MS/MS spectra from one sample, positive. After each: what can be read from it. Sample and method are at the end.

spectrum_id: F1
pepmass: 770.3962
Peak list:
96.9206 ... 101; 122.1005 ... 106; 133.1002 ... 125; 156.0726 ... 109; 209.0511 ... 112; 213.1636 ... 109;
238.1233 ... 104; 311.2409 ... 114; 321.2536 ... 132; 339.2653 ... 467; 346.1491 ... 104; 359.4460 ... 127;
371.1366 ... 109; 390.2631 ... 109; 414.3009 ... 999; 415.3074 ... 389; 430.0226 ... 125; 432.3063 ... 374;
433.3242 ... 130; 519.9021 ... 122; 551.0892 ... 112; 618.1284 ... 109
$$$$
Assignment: Fragments: 430.0226 C15H12NO14+, 390.2631 C23H36NO4+, 346.1491 C15H24NO8+, 213.1636 C16H21+, 133.1002 C10H13+. Ion formula probably C38H60NO15+. Retention 4.1 min.

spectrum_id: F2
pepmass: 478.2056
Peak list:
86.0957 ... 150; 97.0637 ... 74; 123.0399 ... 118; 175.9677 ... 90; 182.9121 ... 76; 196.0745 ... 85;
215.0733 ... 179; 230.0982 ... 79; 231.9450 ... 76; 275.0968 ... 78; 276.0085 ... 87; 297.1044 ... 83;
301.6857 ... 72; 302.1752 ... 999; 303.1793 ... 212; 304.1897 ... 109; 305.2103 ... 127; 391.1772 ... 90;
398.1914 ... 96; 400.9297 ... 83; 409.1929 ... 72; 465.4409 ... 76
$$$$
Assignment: Ion formula probably C24H32NO9+. This scan alone may not settle the call. Retention 4.1 min.

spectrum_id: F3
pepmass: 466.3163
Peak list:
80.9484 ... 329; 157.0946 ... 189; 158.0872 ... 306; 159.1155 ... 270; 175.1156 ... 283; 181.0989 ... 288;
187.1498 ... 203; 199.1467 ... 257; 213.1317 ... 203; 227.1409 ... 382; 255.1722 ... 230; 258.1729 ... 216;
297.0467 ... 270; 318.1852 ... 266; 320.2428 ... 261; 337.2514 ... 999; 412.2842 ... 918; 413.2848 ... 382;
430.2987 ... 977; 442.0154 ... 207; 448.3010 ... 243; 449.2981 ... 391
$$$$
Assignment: Neutral losses: 3 H2O to 412.2842. Peaks explained: 412.2842 C26H38NO3+, 337.2514 C24H33O+, 320.2428 C16H34NO5+, 159.1155 C12H15+. [M+H]+ of C26H43NO6; a weak lead is glycocholic acid, CC(CCC(=O)NCC(=O)O)C1CCC2C3C(O)CC4CC(O)CCC4(C)C3CC(O)C12C or something close to it. Much of the strong signal is not assigned to this ion. Retention 4.2 min.

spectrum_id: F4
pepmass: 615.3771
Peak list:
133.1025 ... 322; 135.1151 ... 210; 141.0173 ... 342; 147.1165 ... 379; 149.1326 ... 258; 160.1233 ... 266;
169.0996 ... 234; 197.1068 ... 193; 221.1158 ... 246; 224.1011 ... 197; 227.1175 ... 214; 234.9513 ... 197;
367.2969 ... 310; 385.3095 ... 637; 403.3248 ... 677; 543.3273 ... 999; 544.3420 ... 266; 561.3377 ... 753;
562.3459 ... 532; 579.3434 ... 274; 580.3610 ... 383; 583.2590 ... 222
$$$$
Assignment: Fragments with one fitting formula: 149.1326 C11H17+, 147.1165 C11H15+. No formula scored well. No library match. Retention 4.2 min.

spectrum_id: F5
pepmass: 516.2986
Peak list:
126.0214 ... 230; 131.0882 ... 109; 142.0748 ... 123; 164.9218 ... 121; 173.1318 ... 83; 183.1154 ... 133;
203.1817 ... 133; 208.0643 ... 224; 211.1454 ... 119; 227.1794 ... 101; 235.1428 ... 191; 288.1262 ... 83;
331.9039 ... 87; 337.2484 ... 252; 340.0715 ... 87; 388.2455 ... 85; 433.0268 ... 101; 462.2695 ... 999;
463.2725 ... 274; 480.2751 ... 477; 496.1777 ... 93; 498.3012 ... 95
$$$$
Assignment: Neutral losses: 2 H2O to 480.2751. Composition C26H46NO7S+; not identified further. Retention 4.3 min.

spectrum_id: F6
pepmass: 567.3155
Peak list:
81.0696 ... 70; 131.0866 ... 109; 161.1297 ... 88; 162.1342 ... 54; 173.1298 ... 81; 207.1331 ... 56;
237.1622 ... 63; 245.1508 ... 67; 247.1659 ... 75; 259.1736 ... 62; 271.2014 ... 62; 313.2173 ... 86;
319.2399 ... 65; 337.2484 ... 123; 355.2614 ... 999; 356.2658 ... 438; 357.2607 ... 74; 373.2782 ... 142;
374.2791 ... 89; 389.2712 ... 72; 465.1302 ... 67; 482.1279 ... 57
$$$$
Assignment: Main product ions: 357.2607 C20H37O5+, 355.2614 C24H35O2+, 81.0696 C6H9+. Likely formula C30H46O10 ([M+H]+, ion C30H47O10+). Retention 4.4 min.

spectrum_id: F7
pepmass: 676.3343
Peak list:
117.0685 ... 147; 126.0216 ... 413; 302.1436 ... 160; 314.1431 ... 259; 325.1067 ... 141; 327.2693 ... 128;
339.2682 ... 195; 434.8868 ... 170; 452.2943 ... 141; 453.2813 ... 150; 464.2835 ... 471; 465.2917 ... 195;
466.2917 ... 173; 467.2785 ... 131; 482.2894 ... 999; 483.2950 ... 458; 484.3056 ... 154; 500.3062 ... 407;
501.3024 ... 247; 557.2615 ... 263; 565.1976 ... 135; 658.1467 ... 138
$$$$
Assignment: Assigned ions: 557.2615 C24H45O12S+, 500.3062 C22H46NO11+, 482.2894 C29H40NO5+, 464.2835 C22H42NO9+, 314.1431 C11H24NO9+, 126.0216 C2H8NO3S+. Ion formula probably C32H54NO12S+. Retention 4.4 min.
Chance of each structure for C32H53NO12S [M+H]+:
  CC(CCC(=O)NCCS(=O)(=O)O)C1CCC2C3CCC4CC(OC5OC(C(=O)O)C(O)C(O)C5O)CCC4(C)C3CC(O)C12C, p=0.14
  CC(CCC(=O)NCCS(=O)(=O)O)C1CCC2C3CC(O)C4CC(OC5OC(C(=O)O)C(O)C(O)C5O)CCC4(C)C3CCC12C, p=0.04
  something else, p=0.82

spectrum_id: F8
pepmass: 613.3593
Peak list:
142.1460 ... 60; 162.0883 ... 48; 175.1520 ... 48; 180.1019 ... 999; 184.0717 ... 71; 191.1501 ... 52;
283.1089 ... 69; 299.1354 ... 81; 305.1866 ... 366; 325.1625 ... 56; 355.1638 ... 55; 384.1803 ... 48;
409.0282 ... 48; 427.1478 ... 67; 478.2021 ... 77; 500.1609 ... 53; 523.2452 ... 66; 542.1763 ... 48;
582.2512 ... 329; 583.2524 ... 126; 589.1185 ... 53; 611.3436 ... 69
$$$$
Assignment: Peaks explained: 427.1478 C22H23N2O7+, 325.1625 C17H25O6+, 184.0717 C7H10N3O3+, 180.1019 C10H14NO2+. Ion formula probably C33H49N4O7+. Retention 4.5 min.

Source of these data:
Sample origin: Homo sapiens
Instrument: maXis 4G
Preparation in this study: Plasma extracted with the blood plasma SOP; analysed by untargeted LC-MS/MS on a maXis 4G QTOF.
Clinical group: liver cirrhosis
Material: blood plasma
Title: Nobel twin study blood plasma
Tags: blood, serum, twins, NAFLD, Cirrhosis
Repository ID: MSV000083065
